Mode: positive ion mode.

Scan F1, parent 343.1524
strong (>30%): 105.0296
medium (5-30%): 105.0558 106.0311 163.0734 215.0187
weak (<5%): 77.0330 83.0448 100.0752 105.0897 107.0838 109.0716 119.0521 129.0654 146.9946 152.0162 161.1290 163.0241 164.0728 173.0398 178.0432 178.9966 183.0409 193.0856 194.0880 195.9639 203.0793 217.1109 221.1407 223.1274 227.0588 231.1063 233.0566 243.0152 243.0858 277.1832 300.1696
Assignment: Composition C20H23O5+; not identified further. Much of the strong signal is not assigned to this ion. Retention time: 4.3 min.

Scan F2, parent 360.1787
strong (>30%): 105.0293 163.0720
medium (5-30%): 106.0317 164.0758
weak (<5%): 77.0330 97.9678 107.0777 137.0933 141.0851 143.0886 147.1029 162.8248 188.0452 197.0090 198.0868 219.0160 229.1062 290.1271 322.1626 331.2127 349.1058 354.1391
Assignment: Composition C20H26NO5+; not identified further. A better scan would help confirm this. Much of the strong signal is not assigned to this ion. Retention time: 4.5 min.

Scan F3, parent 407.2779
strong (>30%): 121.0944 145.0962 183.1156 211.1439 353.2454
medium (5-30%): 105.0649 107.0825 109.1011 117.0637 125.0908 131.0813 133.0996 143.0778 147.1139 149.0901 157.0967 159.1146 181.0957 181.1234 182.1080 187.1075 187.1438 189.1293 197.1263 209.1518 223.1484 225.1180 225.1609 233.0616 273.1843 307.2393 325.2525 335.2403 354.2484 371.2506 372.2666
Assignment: Likely formula C24H38O5 ([M+H]+, ion C24H39O5+). Much of the strong signal is not assigned to this ion. Retention time: 4.5 min.

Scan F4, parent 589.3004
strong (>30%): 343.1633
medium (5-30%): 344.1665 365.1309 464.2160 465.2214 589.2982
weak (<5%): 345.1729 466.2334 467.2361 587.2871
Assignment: Tentatively C=CC1=C(C)C(CC2=NC(=Cc3[nH]c(CC4NC(=O)C(C)=C4CC)c(C)c3CCC(=O)O)C(CCC(=O)O)=C2C)NC1=O (C33H40N4O6, [M+H]+). A better scan would help confirm this. Retention time: 4.6 min.
Structure candidates for C33H40N4O6 [M+H]+, most likely first: 0.54 C=CC1=C(C)C(CC2=NC(=Cc3[nH]c(CC4NC(=O)C(C)=C4CC)c(C)c3CCC(=O)O)C(CCC(=O)O)=C2C)NC1=O; 0.46 not listed
Fragment ions: 343.1633 C19H23N2O4+; 464.2160 C26H30N3O5+; 589.2982 C33H41N4O6+ (precursor)

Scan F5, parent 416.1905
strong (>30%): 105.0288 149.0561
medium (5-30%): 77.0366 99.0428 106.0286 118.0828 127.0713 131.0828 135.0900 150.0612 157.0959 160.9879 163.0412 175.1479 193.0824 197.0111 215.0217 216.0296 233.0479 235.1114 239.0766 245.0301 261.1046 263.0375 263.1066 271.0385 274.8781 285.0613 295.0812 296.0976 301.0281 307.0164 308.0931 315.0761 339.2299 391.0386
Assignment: Tentative composition C19H30NO9+. A better scan would help confirm this. Much of the strong signal is not assigned to this ion. Retention time: 4.8 min.

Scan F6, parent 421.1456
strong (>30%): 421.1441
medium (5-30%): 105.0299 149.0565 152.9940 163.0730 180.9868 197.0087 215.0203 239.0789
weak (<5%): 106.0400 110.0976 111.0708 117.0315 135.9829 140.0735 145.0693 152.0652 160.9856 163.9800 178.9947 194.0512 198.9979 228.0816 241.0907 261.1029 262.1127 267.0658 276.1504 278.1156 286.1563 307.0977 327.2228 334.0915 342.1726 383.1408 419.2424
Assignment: Tentative composition C19H26NaO9+. A better scan would help confirm this. Retention time: 4.8 min.

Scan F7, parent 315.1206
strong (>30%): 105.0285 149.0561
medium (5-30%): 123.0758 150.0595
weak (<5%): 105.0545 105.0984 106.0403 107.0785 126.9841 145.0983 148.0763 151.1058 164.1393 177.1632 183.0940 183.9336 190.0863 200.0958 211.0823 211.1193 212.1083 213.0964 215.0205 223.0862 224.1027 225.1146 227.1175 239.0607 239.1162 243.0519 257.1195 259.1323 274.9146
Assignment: Composition C18H19O5+; not identified further. Much of the strong signal is not assigned to this ion. Retention time: 4.8 min.

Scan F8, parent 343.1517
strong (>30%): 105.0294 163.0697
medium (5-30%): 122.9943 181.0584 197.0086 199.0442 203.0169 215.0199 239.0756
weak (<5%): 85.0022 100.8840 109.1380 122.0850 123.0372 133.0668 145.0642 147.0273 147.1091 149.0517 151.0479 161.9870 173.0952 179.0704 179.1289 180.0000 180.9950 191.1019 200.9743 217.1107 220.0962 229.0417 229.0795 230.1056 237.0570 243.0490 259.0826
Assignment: Tentative composition C20H23O5+. Much of the strong signal is not assigned to this ion. Retention time: 4.8 min.

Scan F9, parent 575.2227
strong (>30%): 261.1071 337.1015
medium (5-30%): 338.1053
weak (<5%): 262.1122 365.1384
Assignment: Tentative composition C31H36NaO9+. A better scan would help confirm this. Retention time: 4.8 min.

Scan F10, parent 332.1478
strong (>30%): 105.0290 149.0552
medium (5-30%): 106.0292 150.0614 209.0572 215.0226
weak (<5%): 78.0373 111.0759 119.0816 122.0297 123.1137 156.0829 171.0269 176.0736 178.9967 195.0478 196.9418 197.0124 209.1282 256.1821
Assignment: Composition C18H22NO5+; not identified further. A better scan would help confirm this. Much of the strong signal is not assigned to this ion. Retention time: 4.9 min.

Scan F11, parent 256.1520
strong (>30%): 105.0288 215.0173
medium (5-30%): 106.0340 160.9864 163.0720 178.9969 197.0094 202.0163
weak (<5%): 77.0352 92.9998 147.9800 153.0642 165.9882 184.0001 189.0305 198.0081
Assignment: Tentative composition C13H22NO4+. A better scan would help confirm this. Much of the strong signal is not assigned to this ion. Retention time: 4.9 min.

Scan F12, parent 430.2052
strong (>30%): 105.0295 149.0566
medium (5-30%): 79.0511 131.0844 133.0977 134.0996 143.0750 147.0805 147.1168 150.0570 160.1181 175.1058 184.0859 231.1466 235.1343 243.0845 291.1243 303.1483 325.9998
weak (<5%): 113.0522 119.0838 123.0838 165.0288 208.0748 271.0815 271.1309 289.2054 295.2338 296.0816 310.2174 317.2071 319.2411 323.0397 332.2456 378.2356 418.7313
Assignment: Tentative composition C20H32NO9+. A better scan would help confirm this. Much of the strong signal is not assigned to this ion. Retention time: 5.0 min.

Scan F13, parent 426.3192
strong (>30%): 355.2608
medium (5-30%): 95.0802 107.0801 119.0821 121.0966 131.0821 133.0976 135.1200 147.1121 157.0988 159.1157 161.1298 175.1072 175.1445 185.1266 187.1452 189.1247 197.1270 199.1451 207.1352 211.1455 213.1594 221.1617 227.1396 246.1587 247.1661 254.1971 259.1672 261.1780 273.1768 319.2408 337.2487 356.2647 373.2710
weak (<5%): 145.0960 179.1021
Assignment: [M+NH4]+ of C24H40O5; probably cholic acid, CC(CCC(=O)O)C1CCC2C3C(O)CC4CC(O)CCC4(C)C3CC(O)C12C or a near isomer. Likely class: Steroids and steroid derivatives. A better scan would help confirm this. Retention time: 5.1 min.
Structure candidates for C24H40O5 [M+NH4]+, most likely first: 0.30 Muricholic acid, CC(CCC(=O)O)C1CCC2C3C(O)C(O)C4CC(O)CCC4(C)C3CCC12C; 0.11 cholic acid, CC(CCC(=O)O)C1CCC2C3C(O)CC4CC(O)CCC4(C)C3CC(O)C12C; 0.05 1,3,12-Trihydroxycholan-24-oic acid, CC(CCC(=O)O)C1CCC2C3CCC4CC(O)CC(O)C4(C)C3CC(O)C12C; 0.04 CC(CCC(=O)O)C1CC(O)C2C3CCC4CC(O)CCC4(C)C3C(O)CC12C; 0.03 1beta,3alpha,7alpha-Trihydroxy-5beta-cholan-24-oic Acid, CC(CCC(=O)O)C1CCC2C3C(O)CC4CC(O)CC(O)C4(C)C3CCC12C; 0.47 not listed
Fragment ions: 159.1157 C12H15+; 355.2608 C24H35O2+ (H9NO3 lost); 373.2710 C24H37O3+ (2 H2O + NH3 lost)

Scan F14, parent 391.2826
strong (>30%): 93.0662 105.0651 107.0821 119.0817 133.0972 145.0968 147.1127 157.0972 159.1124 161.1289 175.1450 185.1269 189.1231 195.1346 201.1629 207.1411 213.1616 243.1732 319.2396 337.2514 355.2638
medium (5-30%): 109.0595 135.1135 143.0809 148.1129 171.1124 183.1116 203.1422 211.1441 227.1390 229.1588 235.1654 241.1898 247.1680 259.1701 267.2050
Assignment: Composition C24H39O4+; not identified further. A better scan would help confirm this. Much of the strong signal is not assigned to this ion. Retention time: 5.1 min.

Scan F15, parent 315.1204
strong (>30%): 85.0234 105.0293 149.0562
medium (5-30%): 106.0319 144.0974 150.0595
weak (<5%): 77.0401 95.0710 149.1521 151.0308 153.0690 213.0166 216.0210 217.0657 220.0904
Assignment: Composition C18H19O5+; not identified further. Much of the strong signal is not assigned to this ion. Retention time: 5.2 min.

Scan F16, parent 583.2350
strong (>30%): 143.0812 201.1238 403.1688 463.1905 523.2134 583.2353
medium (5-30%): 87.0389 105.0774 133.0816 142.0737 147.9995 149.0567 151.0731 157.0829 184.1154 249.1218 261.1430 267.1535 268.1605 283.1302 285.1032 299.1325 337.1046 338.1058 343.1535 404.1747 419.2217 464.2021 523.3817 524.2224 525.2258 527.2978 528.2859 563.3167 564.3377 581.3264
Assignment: Composition C26H40NaO13+; not identified further. A better scan would help confirm this. Retention time: 5.2 min.

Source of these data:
Organism or sample type: Homo sapiens
Mass spectrometer: maXis
Study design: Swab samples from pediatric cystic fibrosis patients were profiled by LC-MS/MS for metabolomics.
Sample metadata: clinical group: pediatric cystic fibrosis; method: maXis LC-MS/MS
Project: Pediatric CF samples
